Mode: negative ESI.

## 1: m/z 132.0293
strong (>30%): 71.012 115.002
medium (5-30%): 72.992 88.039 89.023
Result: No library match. Formula: undetermined. Losses from the precursor: NH3 to 115.002, CO2 to 88.039. CE 27.5.

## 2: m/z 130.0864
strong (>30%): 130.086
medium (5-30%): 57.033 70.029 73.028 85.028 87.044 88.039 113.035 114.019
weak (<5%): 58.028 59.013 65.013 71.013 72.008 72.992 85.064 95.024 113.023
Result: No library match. Formula: undetermined. Losses from the precursor: C3H6 to 88.039, CH3NO to 85.064, C2H7N to 85.028, C3H9N to 71.013. CE 27.5.

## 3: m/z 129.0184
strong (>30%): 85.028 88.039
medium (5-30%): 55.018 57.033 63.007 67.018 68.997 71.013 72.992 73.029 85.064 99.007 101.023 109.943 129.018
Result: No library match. Formula: undetermined. Losses from the precursor: CO to 101.023, CO2 to 85.028, C2H4O2 to 68.997, C2H2O3 to 55.018. CE 27.5.

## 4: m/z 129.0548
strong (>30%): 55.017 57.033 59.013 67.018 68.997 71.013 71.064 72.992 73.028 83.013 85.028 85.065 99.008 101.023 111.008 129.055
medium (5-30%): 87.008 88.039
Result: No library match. Formula: undetermined. Losses from the precursor: C2H4 to 101.023, CO2 to 85.065, C2H6O to 83.013, C4H8 to 72.992. CE 27.5.

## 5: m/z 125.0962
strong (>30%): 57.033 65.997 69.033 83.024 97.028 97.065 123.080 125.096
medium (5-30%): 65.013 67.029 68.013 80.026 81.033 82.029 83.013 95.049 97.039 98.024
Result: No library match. Formula: undetermined. Losses from the precursor: C2H4 to 97.065, C4H8 to 69.033, C5H8 to 57.033. CE 27.5.

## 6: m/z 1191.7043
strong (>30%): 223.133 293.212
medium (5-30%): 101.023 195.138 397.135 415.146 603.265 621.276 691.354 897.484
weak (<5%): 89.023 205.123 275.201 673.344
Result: Tentative composition C64H103O20-. CE 27.5.

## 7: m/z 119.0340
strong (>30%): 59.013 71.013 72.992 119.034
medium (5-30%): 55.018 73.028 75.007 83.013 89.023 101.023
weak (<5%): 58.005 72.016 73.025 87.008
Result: Ion formula C4H7O4-; adduct and structure open. CE 27.5.

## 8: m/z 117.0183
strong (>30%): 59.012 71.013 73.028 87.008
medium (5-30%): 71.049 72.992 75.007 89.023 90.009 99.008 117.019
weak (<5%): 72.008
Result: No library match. Formula: undetermined. Losses from the precursor: H2O to 99.008, CH2O to 87.008, CO2 to 73.028, CH2O2 to 71.013. CE 27.5.

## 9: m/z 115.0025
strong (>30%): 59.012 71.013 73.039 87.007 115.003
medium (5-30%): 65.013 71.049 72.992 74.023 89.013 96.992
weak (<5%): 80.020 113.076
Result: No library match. Formula: undetermined. Losses from the precursor: H2O to 96.992, CO to 87.007, C2H2O to 72.992, CO2 to 71.013. CE 27.5.

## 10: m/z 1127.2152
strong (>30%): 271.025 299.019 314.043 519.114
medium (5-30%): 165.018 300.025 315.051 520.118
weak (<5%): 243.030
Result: Tentative composition C50H47O30-. CE 27.5.

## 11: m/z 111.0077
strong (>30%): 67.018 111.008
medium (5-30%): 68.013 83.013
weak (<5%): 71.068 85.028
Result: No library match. Formula: undetermined. Losses from the precursor: CO to 83.013, CO2 to 67.018. CE 27.5.

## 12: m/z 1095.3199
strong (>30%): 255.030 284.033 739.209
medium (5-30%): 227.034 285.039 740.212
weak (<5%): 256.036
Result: Tentative composition C49H59O28-. Likely class: Flavonoids. Estimated probability 0.84. CE 27.5.
Fragment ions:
- 284.033 = C15H8O6-•
- 739.209 = C33H39O19-

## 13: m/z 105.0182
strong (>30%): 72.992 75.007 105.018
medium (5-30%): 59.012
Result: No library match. Formula: undetermined. Losses from the precursor: CH2O to 75.007, CH4O to 72.992, CH2O2 to 59.012. CE 27.5.

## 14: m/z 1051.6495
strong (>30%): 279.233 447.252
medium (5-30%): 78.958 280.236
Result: A weak lead: PI 46:7, C55H93O13P, [M+CH3COO]-. Estimated probability 0.63. CE 27.5.
Fragment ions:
- 279.233 = C18H31O2-
- 447.252 = C22H40O7P-

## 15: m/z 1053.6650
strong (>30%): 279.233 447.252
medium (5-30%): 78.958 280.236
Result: Ion C57H98O15P-, likely [M+CH3COO]- of C55H95O13P; structure open. Estimated probability 0.74. CE 27.5.
Fragment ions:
- 279.233 = C18H31O2-
- 447.252 = C22H40O7P-

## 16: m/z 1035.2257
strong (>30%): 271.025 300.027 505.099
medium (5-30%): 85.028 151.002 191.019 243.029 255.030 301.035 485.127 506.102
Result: Ion C45H47O28-, likely [M-H]- of C45H48O28; structure open. CE 27.5.

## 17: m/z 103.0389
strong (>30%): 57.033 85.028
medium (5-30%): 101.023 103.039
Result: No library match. Formula: undetermined. Losses from the precursor: H2O to 85.028, CH2O2 to 57.033. CE 27.5.

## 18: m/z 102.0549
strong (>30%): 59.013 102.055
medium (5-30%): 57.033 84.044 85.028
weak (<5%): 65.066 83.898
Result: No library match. Formula: undetermined. Losses from the precursor: H2O to 84.044, CH3NO to 57.033. CE 27.5.

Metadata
Species named by the depositors: Cucurbita moschata
Mass spectrometer: Q Exactive
Project: Reference metabolome of Cucurbita moschata, several tissues, redundant spectra removed
